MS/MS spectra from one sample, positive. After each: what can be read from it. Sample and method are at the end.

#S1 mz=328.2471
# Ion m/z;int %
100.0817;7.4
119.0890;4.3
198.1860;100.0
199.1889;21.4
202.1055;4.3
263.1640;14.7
Best ion formula, uncertain: C18H34NO4+. Elutes at 4.2 min.
Peaks: 198.1860 C12H24NO+

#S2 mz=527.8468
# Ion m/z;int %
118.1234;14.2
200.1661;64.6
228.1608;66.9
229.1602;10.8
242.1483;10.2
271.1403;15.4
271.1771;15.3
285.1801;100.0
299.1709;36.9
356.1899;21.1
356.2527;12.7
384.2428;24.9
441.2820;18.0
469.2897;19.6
By mass alone: 118.1234 C6H16NO+. No confident formula. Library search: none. Elutes at 5.5 min.

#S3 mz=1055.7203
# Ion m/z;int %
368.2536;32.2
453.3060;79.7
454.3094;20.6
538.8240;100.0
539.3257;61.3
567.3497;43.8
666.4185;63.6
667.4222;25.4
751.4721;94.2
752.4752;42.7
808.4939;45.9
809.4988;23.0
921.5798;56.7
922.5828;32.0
Likely formula C50H91N11O12 ([M+NH4]+, ion C50H95N12O12+). Likely class: Polypeptides. Elutes at 6.3 min.
Peaks: 921.5798 C46H79N7O12+•
Structure candidates for C50H91N11O12 [M+NH4]+, most likely first: 0.29 CCCCCCCC(=O)NC(C)(C)C(=O)NCC(=O)NC(C(=O)NC(C)(C)C(=O)NCC(=O)NCC(=O)NC(C(=O)NC(C)(C)C(=O)NCC(=O)NC(C(=O)NC(CO)CC(C)C)C(C)CC)C(C)C)C(C)C | 0.71 none of these

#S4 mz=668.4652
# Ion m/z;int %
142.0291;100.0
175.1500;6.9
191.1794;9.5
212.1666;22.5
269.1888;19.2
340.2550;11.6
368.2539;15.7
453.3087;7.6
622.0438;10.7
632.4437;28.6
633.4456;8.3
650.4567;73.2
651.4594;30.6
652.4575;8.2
Neutral losses: H2O to 650.4567. No confident formula. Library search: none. Elutes at 7.3 min.

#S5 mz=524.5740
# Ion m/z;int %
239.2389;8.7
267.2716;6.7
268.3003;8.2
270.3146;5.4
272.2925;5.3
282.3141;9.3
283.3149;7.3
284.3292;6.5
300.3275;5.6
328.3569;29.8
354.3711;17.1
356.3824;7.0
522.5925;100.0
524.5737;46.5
Best ion formula, uncertain: C35H74NO+. A better scan would help confirm this. Elutes at 10.9 min.

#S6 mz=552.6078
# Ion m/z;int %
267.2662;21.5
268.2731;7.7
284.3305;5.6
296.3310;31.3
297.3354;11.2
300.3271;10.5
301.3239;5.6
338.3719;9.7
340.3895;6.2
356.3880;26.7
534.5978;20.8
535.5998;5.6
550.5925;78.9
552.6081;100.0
Best ion formula, uncertain: C37H78NO+. Elutes at 11.5 min.

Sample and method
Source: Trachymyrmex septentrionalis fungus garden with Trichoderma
Instrument: impact
Run details: treatment: Trichoderma sp. JKS1879; extract: dichloromethane-methanol 2:1; material: fungus garden
Study: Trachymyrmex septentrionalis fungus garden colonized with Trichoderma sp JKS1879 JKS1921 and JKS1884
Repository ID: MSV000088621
